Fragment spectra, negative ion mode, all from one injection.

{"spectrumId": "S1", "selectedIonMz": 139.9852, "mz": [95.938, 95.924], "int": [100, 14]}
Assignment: Composition C2H6NO2S2-; not identified further. A better scan would help confirm this. Much of the strong signal is not assigned to this ion. Retention 192 s.

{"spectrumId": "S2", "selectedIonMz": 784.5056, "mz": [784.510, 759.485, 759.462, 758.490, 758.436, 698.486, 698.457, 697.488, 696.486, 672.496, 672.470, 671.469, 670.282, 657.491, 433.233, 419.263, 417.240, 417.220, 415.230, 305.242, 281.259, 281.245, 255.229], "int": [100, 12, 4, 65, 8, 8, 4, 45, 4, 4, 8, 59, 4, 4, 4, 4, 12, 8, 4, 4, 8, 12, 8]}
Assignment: A weak lead: PS 36:3, C42H76NO10P, [M-H]-. A better scan would help confirm this. Confidence 0.69. Retention 195 s.
Fragment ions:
  433.233 C21H38O7P-
  672.496 C37H71NO7P-
  758.490 C40H73NO10P- loss of C2H2
  784.510 C42H75NO10P- precursor

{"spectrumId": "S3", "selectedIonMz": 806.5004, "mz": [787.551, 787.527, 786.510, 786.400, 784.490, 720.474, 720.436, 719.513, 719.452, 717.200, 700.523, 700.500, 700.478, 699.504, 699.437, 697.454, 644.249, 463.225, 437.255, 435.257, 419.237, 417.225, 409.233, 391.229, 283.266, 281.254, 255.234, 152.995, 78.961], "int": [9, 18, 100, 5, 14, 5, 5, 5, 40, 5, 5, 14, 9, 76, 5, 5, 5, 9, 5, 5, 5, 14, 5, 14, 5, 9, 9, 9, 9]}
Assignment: Ion formula probably C44H73NO10P-. A better scan would help confirm this. Retention 195 s.

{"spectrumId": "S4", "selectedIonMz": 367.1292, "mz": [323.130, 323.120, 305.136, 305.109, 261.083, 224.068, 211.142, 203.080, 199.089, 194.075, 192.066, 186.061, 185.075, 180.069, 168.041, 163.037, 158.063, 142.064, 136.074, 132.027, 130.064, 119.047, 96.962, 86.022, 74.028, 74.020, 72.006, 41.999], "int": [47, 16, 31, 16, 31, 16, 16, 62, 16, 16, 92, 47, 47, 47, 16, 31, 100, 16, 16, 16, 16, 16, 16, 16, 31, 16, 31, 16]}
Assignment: Ion formula probably C20H19N2O5-. Retention 194 s.

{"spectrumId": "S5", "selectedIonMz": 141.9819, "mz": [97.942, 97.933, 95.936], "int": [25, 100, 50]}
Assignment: Ion formula probably C2H6NO2S2-. What was isolated is the M+2 isotope of that ion. Retention 192 s.

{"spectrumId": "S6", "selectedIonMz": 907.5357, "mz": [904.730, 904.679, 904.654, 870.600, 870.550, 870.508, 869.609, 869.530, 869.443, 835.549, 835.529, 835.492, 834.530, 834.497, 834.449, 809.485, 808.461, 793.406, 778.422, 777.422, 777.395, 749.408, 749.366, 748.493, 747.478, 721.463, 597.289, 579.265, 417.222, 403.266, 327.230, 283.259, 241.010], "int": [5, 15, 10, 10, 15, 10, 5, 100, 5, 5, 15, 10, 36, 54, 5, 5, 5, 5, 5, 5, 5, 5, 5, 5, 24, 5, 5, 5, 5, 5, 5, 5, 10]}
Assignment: Ion formula probably C49H80O13P-. Retention 193 s.

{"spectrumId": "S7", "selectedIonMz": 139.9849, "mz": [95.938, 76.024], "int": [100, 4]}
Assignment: Ion formula probably C2H6NO2S2-. A better scan would help confirm this. Much of the strong signal is not assigned to this ion. Retention 193 s.

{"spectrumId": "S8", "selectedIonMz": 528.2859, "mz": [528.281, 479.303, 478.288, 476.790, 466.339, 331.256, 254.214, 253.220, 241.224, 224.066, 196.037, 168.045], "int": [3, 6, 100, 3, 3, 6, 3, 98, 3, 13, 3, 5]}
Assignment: Ion formula probably C24H48ClNO7P-. Retention 190 s.

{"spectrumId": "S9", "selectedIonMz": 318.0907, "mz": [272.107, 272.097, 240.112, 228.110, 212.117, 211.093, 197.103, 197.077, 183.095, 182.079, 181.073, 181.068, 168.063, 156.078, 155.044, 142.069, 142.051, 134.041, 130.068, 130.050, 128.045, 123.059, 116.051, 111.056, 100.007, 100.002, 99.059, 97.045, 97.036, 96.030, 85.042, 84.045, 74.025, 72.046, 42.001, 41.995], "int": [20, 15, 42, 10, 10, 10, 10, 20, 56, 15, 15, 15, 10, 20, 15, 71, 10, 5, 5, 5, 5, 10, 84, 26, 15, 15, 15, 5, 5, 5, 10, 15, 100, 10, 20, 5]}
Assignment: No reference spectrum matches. Ranked ion formulas (unconfirmed): C15H16N3O3S- (80% of fragment height). Low-mass fragments fit 116.051 C8H6N-, 74.025 C2H4NO2-, 72.046 C3H6NO-. Retention 194 s.

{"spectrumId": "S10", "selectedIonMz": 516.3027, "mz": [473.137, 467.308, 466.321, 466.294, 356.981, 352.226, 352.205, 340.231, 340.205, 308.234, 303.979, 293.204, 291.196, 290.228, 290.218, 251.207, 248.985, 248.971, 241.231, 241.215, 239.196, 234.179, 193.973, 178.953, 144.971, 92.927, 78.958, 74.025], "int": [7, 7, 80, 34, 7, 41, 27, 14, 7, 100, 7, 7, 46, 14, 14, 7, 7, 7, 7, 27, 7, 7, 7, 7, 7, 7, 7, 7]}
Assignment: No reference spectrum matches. Ranked ion formulas (unconfirmed): C26H46NO7S- (88% of fragment height). Low-mass fragments fit 74.025 C2H4NO2-. Retention 190 s.

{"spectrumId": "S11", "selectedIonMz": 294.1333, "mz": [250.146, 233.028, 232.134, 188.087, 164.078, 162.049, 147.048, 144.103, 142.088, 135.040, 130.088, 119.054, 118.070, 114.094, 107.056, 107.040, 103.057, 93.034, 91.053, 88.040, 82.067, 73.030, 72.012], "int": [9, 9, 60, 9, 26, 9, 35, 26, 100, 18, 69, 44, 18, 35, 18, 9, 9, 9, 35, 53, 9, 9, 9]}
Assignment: Likely formula C15H21NO5 ([M-H]-, ion C15H20NO5-). A better scan would help confirm this. Confidence 0.80. Retention 189 s.
Fragment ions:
  73.030 C3H5O2-
  82.067 C5H8N-
  88.040 C3H6NO2-
  93.034 C6H5O-
  103.057 C8H7-
  130.088 C6H12NO2-
  142.088 C7H12NO2-
  144.103 C7H14NO2-
  232.134 C14H18NO2- loss of CH2O3
  250.146 C14H20NO3- loss of CO2
Chance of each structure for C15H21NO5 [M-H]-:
  Boc-Ser(Bzl)-OH, CC(C)(C)OC(=O)NC(COCc1ccccc1)C(=O)O (0.17)
  CC(C)CC(NC(Cc1ccc(O)cc1)C(=O)O)C(=O)O (0.07)
  CC(C)CC(NC(=O)CCc1ccc(O)c(O)c1)C(=O)O (0.04)
  other (0.72)

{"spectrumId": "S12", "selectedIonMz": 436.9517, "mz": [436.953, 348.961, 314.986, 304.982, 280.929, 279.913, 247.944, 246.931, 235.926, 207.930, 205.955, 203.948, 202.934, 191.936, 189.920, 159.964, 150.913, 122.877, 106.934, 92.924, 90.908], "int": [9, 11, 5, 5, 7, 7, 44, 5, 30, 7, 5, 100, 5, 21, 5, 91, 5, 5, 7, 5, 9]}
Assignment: Reads as inorganic or metal-containing ion. Confidence 0.80. Retention 190 s.

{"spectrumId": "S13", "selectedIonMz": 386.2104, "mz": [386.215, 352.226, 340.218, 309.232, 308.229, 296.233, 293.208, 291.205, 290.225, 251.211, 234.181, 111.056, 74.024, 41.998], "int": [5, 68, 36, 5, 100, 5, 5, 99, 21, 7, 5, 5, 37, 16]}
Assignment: Likely formula C18H33N3O4S ([M-H]-, ion C18H32N3O4S-). Class: Carboxylic acids and derivatives. Confidence 0.88. Retention 190 s.
Fragment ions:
  41.998 CNO-
  74.024 C2H4NO2-
  111.056 C5H7N2O-
  234.181 C10H24N3O3-
  251.211 C15H27N2O-
  291.205 C17H27N2O2- loss of CH5NO2S
  296.233 C16H30N3O2- loss of C2H2O2S
  352.226 C18H30N3O4- loss of H2S
  386.215 C18H32N3O4S- precursor

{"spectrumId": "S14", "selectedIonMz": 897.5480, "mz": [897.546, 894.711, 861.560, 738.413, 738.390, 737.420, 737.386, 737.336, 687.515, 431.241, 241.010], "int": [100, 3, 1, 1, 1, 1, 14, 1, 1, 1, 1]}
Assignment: Ion formula probably C46H83NaO13P-. This ion alone may not settle the call. Retention 194 s.

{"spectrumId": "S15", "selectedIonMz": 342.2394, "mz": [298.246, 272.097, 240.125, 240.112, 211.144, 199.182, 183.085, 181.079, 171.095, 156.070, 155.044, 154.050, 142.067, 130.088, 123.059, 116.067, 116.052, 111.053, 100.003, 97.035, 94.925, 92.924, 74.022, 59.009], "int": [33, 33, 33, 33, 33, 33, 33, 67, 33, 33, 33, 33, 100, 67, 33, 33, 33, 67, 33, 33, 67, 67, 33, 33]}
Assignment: Composition C17H32N3O4-; not identified further. A better scan would help confirm this. Much of the strong signal is not assigned to this ion. Retention 194 s.

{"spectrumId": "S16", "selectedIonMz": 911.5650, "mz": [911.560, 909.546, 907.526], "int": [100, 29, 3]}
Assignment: Ion formula probably C49H84O13P-. Retention 193 s.

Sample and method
Source: Homo sapiens
Mass spectrometer: ABI Sciex 6600 TripleTOF
Study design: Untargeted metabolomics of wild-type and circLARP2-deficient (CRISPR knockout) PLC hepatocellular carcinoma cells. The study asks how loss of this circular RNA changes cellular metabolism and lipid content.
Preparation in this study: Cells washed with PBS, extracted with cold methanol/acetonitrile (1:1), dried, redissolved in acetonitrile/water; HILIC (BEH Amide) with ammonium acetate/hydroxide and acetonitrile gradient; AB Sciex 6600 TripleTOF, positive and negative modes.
Genotype: wild type
Material: Cultured cells
Strain: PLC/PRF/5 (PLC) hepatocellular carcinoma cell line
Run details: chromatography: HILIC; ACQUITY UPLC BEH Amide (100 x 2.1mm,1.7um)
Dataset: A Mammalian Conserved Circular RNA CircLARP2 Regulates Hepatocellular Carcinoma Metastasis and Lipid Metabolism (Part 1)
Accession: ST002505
